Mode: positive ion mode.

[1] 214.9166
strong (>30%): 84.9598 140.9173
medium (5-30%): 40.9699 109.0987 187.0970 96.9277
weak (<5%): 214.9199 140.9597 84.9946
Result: Reads as inorganic or metal-containing ion.

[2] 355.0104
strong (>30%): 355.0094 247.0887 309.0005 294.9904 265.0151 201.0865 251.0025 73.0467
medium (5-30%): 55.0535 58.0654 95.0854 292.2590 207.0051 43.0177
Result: Losses from the precursor: C2H4O2 to 294.9904. Fragments with one fitting formula: 95.0854 C7H11+, 58.0654 C3H8N+, 55.0535 C4H7+, 43.0177 C2H3O+. No confident formula. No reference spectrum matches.

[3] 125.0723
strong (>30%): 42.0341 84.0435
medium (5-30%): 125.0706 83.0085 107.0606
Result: Fragments with one fitting formula: 42.0341 C2H4N+. No confident formula. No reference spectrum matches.

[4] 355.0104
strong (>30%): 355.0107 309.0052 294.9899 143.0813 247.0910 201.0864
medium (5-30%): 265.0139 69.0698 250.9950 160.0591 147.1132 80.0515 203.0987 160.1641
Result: Losses from the precursor: CH2O2 to 309.0052, C2H4O2 to 294.9899. Fragments with one fitting formula: 143.0813 C6H11N2O2+, 69.0698 C5H9+. Ranked ion formulas (unconfirmed): C14H16BrN2O2S+, score 0.44. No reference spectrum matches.

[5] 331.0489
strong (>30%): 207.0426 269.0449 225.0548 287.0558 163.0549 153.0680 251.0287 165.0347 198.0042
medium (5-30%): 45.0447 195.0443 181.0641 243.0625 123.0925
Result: Fragments with one fitting formula: 123.0925 C7H11N2+. No confident formula. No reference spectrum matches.

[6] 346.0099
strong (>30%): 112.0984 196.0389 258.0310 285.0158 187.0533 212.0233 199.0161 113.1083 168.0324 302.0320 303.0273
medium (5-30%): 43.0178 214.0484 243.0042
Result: Fragments with one fitting formula: 43.0178 C2H3O+. No confident formula. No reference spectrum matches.

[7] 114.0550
strong (>30%): 56.0497 [C3H6N+]
medium (5-30%): 86.0602 [C4H8NO+] 59.0135 [C2H3O2+] 58.0294 [C2H4NO+] 44.0504 [C2H6N+]
weak (<5%): 42.0344 [C2H4N+] 58.0658 68.0497 71.0848 70.0639 41.0388 96.0785 43.0405 53.0389
Result: Ion C5H8NO2+, likely [M+H]+ of C5H7NO2; structure open.
Ranked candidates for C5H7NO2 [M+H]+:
  N-Methylsuccinimide, CN1C(=O)CCC1=O 0.34
  2-ethylidene-1,3-oxazolidin-4-one, CC=C1NC(=O)CO1 0.03
  none of these 0.63

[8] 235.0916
strong (>30%): 102.0551 [C4H8NO2+] 56.0500 [C3H6N+] 132.0650 [C5H10NO3+]
medium (5-30%): 160.0579 189.0857 [C7H13N2O4+] 74.0596 [C3H8NO+] 86.0599 [C4H8NO+]
weak (<5%): 44.0511 88.0389 124.0881 100.0387 60.0439 114.0537 103.0581
Result: Tentatively Ethylenediaminetriacetic acid, O=C(O)CNCCN(CC(=O)O)CC(=O)O (C8H14N2O6, [M+H]+). Class: Carboxylic acids and derivatives.
Ranked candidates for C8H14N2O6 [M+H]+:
  Ethylenediaminetriacetic acid, O=C(O)CNCCN(CC(=O)O)CC(=O)O 0.70
  none of these 0.30

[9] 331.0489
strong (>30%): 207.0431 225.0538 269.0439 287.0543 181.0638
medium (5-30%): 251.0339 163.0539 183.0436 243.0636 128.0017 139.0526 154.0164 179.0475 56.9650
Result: Ranked ion formulas (unconfirmed): C14H11N4O4S+, score 0.48. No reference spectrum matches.

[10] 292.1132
strong (>30%): 132.0652 [C5H10NO3+] 160.0598 [C6H10NO4+]
medium (5-30%): 114.0547 [C5H8NO2+] 88.0392 [C3H6NO2+] 86.0600 [C4H8NO+] 74.0608 [C3H8NO+]
weak (<5%): 102.0551 [C4H8NO2+] 60.0446 56.0496 104.0706
Result: Tentatively NC(=O)CN(CCN(CC(=O)O)CC(=O)O)CC(=O)O (C10H17N3O7, [M+H]+). Class: Carboxylic acids and derivatives.
Ranked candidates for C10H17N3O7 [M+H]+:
  NC(=O)CN(CCN(CC(=O)O)CC(=O)O)CC(=O)O 0.69
  none of these 0.31

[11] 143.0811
strong (>30%): 56.0498 [C3H6N+]
medium (5-30%): 143.0806 [precursor] 84.0682 44.0496 [C2H6N+] 70.0641 [C4H8N+] 87.0915 [C4H11N2+] 98.0835 86.0593 [C4H8NO+] 97.0772 99.0918 [C5H11N2+] 58.0635 100.0413 83.0605 [C4H7N2+]
weak (<5%): 45.0335 [C2H5O+]
Result: Ion C6H11N2O2+, likely [M+H]+ of C6H10N2O2; structure open.

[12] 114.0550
strong (>30%): 56.0499 [C3H6N+]
medium (5-30%): 59.0132 [C2H3O2+] 58.0298 86.0596 [C4H8NO+]
weak (<5%): 55.0423 54.0345 42.0332
Result: Ion C5H8NO2+, likely [M+H]+ of C5H7NO2; structure open.
Ranked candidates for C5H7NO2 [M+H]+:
  N-Methylsuccinimide, CN1C(=O)CCC1=O 0.34
  2-ethylidene-1,3-oxazolidin-4-one, CC=C1NC(=O)CO1 0.03
  none of these 0.63

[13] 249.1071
strong (>30%): 116.0708 [C5H10NO2+]
medium (5-30%): 132.0653 [C5H10NO3+] 44.0501 [C2H6N+] 160.0595 [C6H10NO4+] 88.0387 [C3H6NO2+] 190.0837
weak (<5%): 57.0571 109.0666 115.9442 70.0654 114.0536 56.0489 148.0870 105.0648
Result: Tentatively 2-[2-[bis(carboxymethyl)amino]ethyl-methylamino]acetic acid, CN(CCN(CC(=O)O)CC(=O)O)CC(=O)O (C9H16N2O6, [M+H]+). Class: Carboxylic acids and derivatives.
Ranked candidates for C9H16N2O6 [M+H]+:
  2-[2-[bis(carboxymethyl)amino]ethyl-methylamino]acetic acid, CN(CCN(CC(=O)O)CC(=O)O)CC(=O)O 0.66
  CC(NCCN(CC(=O)O)CC(=O)O)C(=O)O (in silico) 0.03
  none of these 0.31

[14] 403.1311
strong (>30%): 403.1310 [precursor]
medium (5-30%): 345.1245 [C12H22N2NaO8+] 45.0451
weak (<5%): 213.0986 313.1413 247.2404 301.1350 [C11H22N2NaO6+] 200.0462 193.0433 [C3H10N2NaO6+] 207.1363 [C11H20NaO2+] 95.0442 244.0686 [C9H12N2O6+•] 183.0408 299.1158
Result: [M+Na]+ of C14H24N2O10, probably EGTA, O=C(O)CN(CCOCCOCCN(CC(=O)O)CC(=O)O)CC(=O)O. Class: Carboxylic acids and derivatives.
Ranked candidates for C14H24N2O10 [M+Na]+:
  EGTA, O=C(O)CN(CCOCCOCCN(CC(=O)O)CC(=O)O)CC(=O)O 0.77
  none of these 0.23

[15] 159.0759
strong (>30%): 129.0660 [C5H9N2O2+] 56.0502 [C3H6N+] 102.0547 [C4H8NO2+] 42.0352 86.0612 60.0450 [C2H6NO+]
medium (5-30%): 114.0525 159.0763 [precursor] 74.0603 [C3H8NO+] 99.9846 131.0582 73.0762 [C3H9N2+]
weak (<5%): 55.0544 [C4H7+] 44.0490 [C2H6N+]
Result: Ion C6H11N2O3+, likely [M+H]+ of C6H10N2O3; structure open.

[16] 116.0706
strong (>30%): 44.0497 [C2H6N+] 70.0642 [C4H8N+]
medium (5-30%): 84.0669 56.0492 [C3H6N+] 43.0432 57.0559 71.0742 69.0433 72.9381 42.0354
weak (<5%): 116.0696 [precursor]
Result: Best ion formula, uncertain: C5H10NO2+. The call may need more than this one scan.

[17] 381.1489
strong (>30%): 160.0601 [C6H10NO4+] 70.0652 [C4H8N+] 335.1447 [C13H23N2O8+] 132.0640 381.1501 [precursor]
medium (5-30%): 114.0547 [C5H8NO2+] 114.0934 203.1717 73.0820 178.1035 291.1533 [C12H23N2O6+] 327.2890 98.0212 168.1367
Result: Tentatively EGTA, O=C(O)CN(CCOCCOCCN(CC(=O)O)CC(=O)O)CC(=O)O (C14H24N2O10, [M+H]+). Class: Carboxylic acids and derivatives.
Ranked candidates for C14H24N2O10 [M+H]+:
  EGTA, O=C(O)CN(CCOCCOCCN(CC(=O)O)CC(=O)O)CC(=O)O 0.63
  O=COCN(CCOCCOCCN(CC(=O)O)CC(=O)O)COC=O 0.06
  CCN(CC(=O)O)C(OCCOC(C(=O)O)N(CC)CC(=O)O)C(=O)O 0.04
  CC(OCCN(CC(=O)O)CC(=O)O)OCCN(CC(=O)O)CC(=O)O 0.04
  C=C(OO)N(CCOCCOCCN(CC(=O)O)CC(=O)O)C(=C)OO 0.03
  none of these 0.20

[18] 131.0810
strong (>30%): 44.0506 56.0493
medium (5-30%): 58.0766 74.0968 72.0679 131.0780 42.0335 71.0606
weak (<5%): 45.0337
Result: Best ion formula, uncertain: C5H11N2O2+. The call may need more than this one scan.

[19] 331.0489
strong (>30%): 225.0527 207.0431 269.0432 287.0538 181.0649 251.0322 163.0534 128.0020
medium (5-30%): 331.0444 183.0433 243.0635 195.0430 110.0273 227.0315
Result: Ranked ion formulas (unconfirmed): C14H11N4O4S+, score 0.51. Top candidate: [M+H]+ of C14H10N4O4S. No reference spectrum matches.

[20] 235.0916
strong (>30%): 102.0547 [C4H8NO2+] 56.0499 [C3H6N+] 132.0642
medium (5-30%): 189.0858 [C7H13N2O4+] 160.0597 [C6H10NO4+] 114.0560 60.0446 [C2H6NO+] 88.0375 143.0790 86.0581
weak (<5%): 134.0443 [C4H8NO4+] 235.0916 [precursor] 130.0720 104.0696
Result: [M+H]+ of C8H14N2O6, probably Ethylenediaminetriacetic acid, O=C(O)CNCCN(CC(=O)O)CC(=O)O. Class: Carboxylic acids and derivatives.
Ranked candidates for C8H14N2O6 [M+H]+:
  Ethylenediaminetriacetic acid, O=C(O)CNCCN(CC(=O)O)CC(=O)O 0.70
  none of these 0.30

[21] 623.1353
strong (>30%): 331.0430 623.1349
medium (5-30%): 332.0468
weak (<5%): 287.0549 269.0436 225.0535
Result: Ranked ion formulas (unconfirmed): C29H28NaO14+, score 0.27. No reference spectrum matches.

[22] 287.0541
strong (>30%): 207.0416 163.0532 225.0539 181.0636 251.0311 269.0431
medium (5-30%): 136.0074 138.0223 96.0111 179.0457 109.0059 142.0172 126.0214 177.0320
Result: Best ion formula, uncertain: C15H11O6+.

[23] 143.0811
strong (>30%): 45.0344 [C2H5O+] 143.0826 [precursor] 42.0341 [C2H4N+] 56.0490 [C3H6N+] 44.0492 [C2H6N+] 70.0648 [C4H8N+] 84.0682 58.0649 [C3H8N+]
medium (5-30%): 98.0827 74.0603 [C3H8NO+] 86.0604 [C4H8NO+] 57.0435 97.0761 [C5H9N2+] 83.0594 [C4H7N2+]
Result: Ion C6H11N2O2+, likely [M+H]+ of C6H10N2O2; structure open.

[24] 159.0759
strong (>30%): 129.0657 [C5H9N2O2+] 102.0548 [C4H8NO2+] 56.0500 [C3H6N+] 74.0592 [C3H8NO+]
medium (5-30%): 42.0347 [C2H4N+] 45.0341 [C2H5O+] 159.0790 86.0615 60.0442 [C2H6NO+] 71.0597 [C3H7N2+] 88.0395 [C3H6NO2+] 72.0443 [C3H6NO+] 114.0542 [C5H8NO2+] 41.0382 [C3H5+]
Result: Ion C6H11N2O3+, likely [M+H]+ of C6H10N2O3; structure open.

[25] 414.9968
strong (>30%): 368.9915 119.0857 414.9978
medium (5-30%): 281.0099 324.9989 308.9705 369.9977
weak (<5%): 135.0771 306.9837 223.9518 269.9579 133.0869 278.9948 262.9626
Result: Losses from the precursor: CH2O2 to 368.9915. Fragments with one fitting formula: 119.0857 C9H11+. No confident formula. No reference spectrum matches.

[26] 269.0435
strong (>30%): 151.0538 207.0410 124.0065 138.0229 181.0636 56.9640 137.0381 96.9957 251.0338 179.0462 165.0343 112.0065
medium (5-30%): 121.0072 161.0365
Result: Losses from the precursor: H2O to 251.0338. No confident formula. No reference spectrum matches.

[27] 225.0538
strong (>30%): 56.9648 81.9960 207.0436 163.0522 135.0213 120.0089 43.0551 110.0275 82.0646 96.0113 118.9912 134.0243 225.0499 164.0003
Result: Reads as calcium adduct ion (CaC8H13N2O3+). A better scan would help confirm this.

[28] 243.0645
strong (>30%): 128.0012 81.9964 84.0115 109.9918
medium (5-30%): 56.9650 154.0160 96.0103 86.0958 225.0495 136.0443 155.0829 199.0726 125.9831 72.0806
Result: Reads as calcium adduct ion (CaC8H15N2O4+).

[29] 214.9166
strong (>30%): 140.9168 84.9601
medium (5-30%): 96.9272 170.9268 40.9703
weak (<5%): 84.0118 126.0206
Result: Reads as inorganic or metal-containing ion.

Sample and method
Sample origin: Homo sapiens
Instrument: 6545 Q-TOF LC/MS
Study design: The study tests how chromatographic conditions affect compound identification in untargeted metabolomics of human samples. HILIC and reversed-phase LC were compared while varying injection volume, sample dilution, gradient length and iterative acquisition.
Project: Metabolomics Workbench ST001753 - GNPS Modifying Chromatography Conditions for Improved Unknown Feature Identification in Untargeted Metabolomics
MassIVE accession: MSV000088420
